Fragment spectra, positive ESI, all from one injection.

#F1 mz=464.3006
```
95.084 : 301 "C7H11+"
133.101 : 250 "C10H13+"
147.116 : 302 "C11H15+"
157.101 : 329 "C12H13+"
159.117 : 467 "C12H15+"
161.132 : 268 "C12H17+"
197.132 : 338 "C15H17+"
199.147 : 286 "C15H19+"
209.132 : 353 "C16H17+"
211.146 : 376
213.162 : 297 "C16H21+"
223.148 : 255 "C17H19+"
251.178 : 390 "C19H23+"
253.195 : 292
269.190 : 353 "C19H25O+"
307.243 : 1000
308.244 : 264
317.226 : 342 "C24H29+"
325.253 : 736 "C23H33O+"
335.237 : 988 "C24H31O+"
336.239 : 322
353.248 : 932
```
Composition C26H42NO6+; not identified further. Confidence 1.00. Retention time: 5.2 min.

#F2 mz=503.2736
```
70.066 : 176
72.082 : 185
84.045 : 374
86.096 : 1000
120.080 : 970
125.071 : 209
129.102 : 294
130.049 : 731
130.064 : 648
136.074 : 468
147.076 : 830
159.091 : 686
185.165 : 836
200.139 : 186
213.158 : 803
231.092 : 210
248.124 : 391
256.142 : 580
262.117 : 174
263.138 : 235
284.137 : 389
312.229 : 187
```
By mass alone: 159.091 C10H11N2+, 147.076 C5H11N2O3+, 130.064 C9H8N+, 130.049 C5H8NO3+, 86.096 C5H12N+, 84.045 C4H6NO+. Candidate ion formulas, none certain: C27H39N2O7+ (89% of fragment height). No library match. Retention time: 4.6 min.

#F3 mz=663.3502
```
70.065 : 64 "C4H8N+"
86.096 : 128 "C5H12N+"
120.080 : 158
129.102 : 105
136.075 : 247 "C8H10NO+"
159.091 : 86 "C10H11N2+"
171.149 : 118 "C9H19N2O+"
173.128 : 55 "C8H17N2O2+"
197.127 : 79
199.144 : 229 "C10H19N2O2+"
201.124 : 77 "C9H17N2O3+"
205.096 : 141 "C11H13N2O2+"
215.138 : 52 "C10H19N2O3+"
229.155 : 285 "C11H21N2O3+"
261.123 : 56 "C14H17N2O3+"
263.139 : 64 "C14H19N2O3+"
295.095 : 129
302.150 : 1000
303.152 : 172
320.127 : 49 "C20H18NO3+"
465.212 : 118 "C25H29N4O5+"
466.216 : 74
```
[M+H]+ of C35H46N6O7; a weak lead is Tynorphin, CC(C)C(N)C(=O)NC(C(=O)NC(Cc1ccc(O)cc1)C(=O)N1CCCC1C(=O)NC(Cc1c[nH]c2ccccc12)C(=O)O)C(C)C or something close to it. Likely class: Polypeptides. Confidence 0.70. Retention time: 4.6 min.
Structure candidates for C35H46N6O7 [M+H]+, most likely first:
Tynorphin, CC(C)C(N)C(=O)NC(C(=O)NC(Cc1ccc(O)cc1)C(=O)N1CCCC1C(=O)NC(Cc1c[nH]c2ccccc12)C(=O)O)C(C)C (70%)
none of these (30%)

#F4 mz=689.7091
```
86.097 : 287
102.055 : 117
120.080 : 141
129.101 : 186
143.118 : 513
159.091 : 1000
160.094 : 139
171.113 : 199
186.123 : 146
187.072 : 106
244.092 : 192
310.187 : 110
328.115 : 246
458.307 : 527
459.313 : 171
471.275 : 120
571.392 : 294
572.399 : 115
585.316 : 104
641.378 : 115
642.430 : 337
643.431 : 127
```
By mass alone: 159.091 C10H11N2+, 143.118 C7H15N2O+, 102.055 C4H8NO2+, 86.097 C5H12N+. No confident formula. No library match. Retention time: 4.8 min.

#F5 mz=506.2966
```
72.080 : 188 "C4H10N+"
84.045 : 147 "C4H6NO+"
86.097 : 487 "C5H12N+"
120.080 : 1000
129.102 : 157
130.050 : 415
136.074 : 333 "C8H10NO+"
147.077 : 277
159.092 : 396 "C10H11N2+"
166.084 : 128 "C7H10N4O+•"
185.163 : 505 "C10H21N2O+"
200.140 : 302
213.158 : 428 "C11H21N2O2+"
217.097 : 206 "C12H13N2O2+"
248.124 : 206 "C9H18N3O5+"
256.143 : 294 "C15H18N3O+"
262.119 : 369
263.137 : 224 "C14H19N2O3+"
279.174 : 130 "C20H23O+"
284.140 : 259 "C18H20O3+•"
361.190 : 136 "C23H25N2O2+"
389.182 : 126
```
Tentative composition C25H40N5O6+. Confidence 0.56. Retention time: 4.6 min.

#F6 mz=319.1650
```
95.083 : 75
100.022 : 77
107.048 : 365 "C7H7O+"
124.075 : 104 "C7H10NO+"
133.065 : 489 "C9H9O+"
134.059 : 189 "C8H8NO+"
135.065 : 85
136.075 : 223 "C8H10NO+"
138.090 : 82 "C8H12NO+"
145.064 : 135 "C10H9O+"
146.027 : 90
148.075 : 1000 "C9H10NO+"
149.080 : 184
166.085 : 482 "C9H12NO2+"
167.089 : 94
176.071 : 193
177.075 : 82
194.081 : 758 "C10H12NO3+"
195.083 : 89
201.094 : 151
228.104 : 146
242.118 : 84
```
Ion C17H23N2O4+, likely [M+H]+ of C17H22N2O4; structure open. Confidence 0.82. Retention time: 4.7 min.

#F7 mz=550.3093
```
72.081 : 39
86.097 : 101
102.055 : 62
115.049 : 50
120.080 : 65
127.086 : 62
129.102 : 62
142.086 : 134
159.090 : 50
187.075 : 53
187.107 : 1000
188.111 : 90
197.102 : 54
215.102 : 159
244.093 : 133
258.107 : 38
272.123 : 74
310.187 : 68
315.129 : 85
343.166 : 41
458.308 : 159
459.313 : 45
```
By mass alone: 142.086 C7H12NO2+, 127.086 C6H11N2O+, 115.049 C4H7N2O2+, 102.055 C4H8NO2+, 86.097 C5H12N+. No confident formula. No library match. Retention time: 4.5 min.

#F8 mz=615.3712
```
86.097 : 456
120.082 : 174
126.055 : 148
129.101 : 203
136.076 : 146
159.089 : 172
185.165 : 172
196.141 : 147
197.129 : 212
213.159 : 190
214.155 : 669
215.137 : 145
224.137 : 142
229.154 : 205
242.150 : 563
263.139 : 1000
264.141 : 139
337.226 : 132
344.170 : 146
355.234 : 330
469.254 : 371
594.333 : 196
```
By mass alone: 136.076 C8H10NO+, 126.055 C6H8NO2+, 86.097 C5H12N+. No confident formula. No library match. Retention time: 4.8 min.

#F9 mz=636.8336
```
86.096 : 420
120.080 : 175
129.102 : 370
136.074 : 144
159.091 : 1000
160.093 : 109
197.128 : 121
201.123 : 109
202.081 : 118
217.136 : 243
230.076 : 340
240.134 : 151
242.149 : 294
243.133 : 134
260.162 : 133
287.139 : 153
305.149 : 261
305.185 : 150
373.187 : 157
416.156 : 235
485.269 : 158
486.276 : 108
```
By mass alone: 159.091 C10H11N2+, 86.096 C5H12N+. No confident formula. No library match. Retention time: 4.5 min.

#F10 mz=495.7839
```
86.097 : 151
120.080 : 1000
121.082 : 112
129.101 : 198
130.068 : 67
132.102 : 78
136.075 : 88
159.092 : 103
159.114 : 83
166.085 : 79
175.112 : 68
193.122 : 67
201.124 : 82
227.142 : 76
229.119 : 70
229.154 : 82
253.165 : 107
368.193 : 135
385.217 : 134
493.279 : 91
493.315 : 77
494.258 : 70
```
No confident formula. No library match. Retention time: 4.7 min.

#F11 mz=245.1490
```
61.041 : 71
69.070 : 489 "C5H9+"
69.992 : 31
73.065 : 30
83.086 : 30
86.096 : 122 "C5H12N+"
87.019 : 240 "C2H3N2O2+"
87.044 : 33
87.080 : 142 "C5H11O+"
97.028 : 220 "C5H5O2+"
97.101 : 30
101.060 : 36
111.116 : 398 "C8H15+"
114.054 : 149 "C5H8NO2+"
115.038 : 103 "C5H7O3+"
129.065 : 48 "C5H9N2O2+"
138.127 : 60 "C9H16N+"
139.111 : 1000 "C9H15O+"
140.114 : 75
156.138 : 262 "C9H18NO+"
157.060 : 68 "C6H9N2O3+"
157.122 : 133 "C9H17O2+"
```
[M+H]+ of C11H20N2O4; best candidate, uncertain: 2-(carbamoylcarbamoyl)-2-ethyl-3-methylhexanoic acid, CCCC(C)C(CC)(C(=O)O)C(=O)NC(N)=O. Confidence 0.63. Retention time: 5.2 min.
Structure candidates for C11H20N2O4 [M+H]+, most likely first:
2-(carbamoylcarbamoyl)-2-ethyl-3-methylhexanoic acid, CCCC(C)C(CC)(C(=O)O)C(=O)NC(N)=O (63%)
none of these (37%)

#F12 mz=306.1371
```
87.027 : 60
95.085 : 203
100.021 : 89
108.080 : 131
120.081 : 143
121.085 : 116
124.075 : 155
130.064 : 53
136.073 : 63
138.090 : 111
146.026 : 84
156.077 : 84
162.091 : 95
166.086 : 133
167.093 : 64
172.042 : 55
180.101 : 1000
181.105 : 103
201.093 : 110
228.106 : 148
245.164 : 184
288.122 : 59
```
Candidate ion formulas, none certain: C13H24NO5S+ (82% of fragment height). The first would be C13H23NO5S as [M+H]+. If C13H24NO5S+: peaks explained: 201.093 C10H17O2S+, 180.101 C10H14NO2+, 172.042 C7H10NO2S+, 166.086 C9H12NO2+, 162.091 C10H12NO+, 146.026 C5H8NO2S+, 138.090 C8H12NO+, 130.064 C9H8N+, 124.075 C7H10NO+, 121.085 C5H13O3+, 108.080 C7H10N+, 100.021 C4H6NS+, 95.085 C7H11+. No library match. Retention time: 4.5 min.

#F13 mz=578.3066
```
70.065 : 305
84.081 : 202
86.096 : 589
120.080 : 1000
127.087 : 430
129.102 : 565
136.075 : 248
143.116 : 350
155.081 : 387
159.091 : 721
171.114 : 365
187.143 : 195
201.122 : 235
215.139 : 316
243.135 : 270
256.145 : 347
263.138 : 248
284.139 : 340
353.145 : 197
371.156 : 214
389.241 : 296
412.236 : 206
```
By mass alone: 159.091 C10H11N2+, 155.081 C7H11N2O2+, 127.087 C6H11N2O+, 86.096 C5H12N+, 84.081 C5H10N+, 70.065 C4H8N+. Candidate ion formulas, none certain: C29H44N3O9+ (90% of fragment height). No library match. Retention time: 4.5 min.

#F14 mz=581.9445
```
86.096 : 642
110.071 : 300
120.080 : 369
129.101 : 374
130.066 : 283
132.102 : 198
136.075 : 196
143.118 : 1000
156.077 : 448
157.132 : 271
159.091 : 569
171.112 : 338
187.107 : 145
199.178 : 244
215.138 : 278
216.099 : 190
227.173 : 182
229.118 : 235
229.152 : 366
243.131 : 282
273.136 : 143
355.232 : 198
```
By mass alone: 159.091 C10H11N2+, 143.118 C7H15N2O+, 132.102 C6H14NO2+, 110.071 C5H8N3+, 86.096 C5H12N+. No confident formula. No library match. Retention time: 4.6 min.

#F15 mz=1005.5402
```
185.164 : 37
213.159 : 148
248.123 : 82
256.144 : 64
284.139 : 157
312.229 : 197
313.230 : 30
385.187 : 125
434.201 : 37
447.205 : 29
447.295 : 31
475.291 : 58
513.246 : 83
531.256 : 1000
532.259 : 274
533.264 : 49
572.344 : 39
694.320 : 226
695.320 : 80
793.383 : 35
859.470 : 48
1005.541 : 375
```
Tentative composition C50H73N10O12+. Much of the strong signal is not assigned to this ion. Retention time: 4.6 min.

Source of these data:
Source: Rattus norvegicus
Acquired on: impact
Study design: Untargeted LC-MS/MS metabolomics of rat cecal contents arranged in a 96-deep-well plate, with blank wells interleaved between samples.
Method: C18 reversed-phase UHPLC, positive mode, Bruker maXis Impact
Material: cecal content
Tags: GNPS, Metabolomics
Accession: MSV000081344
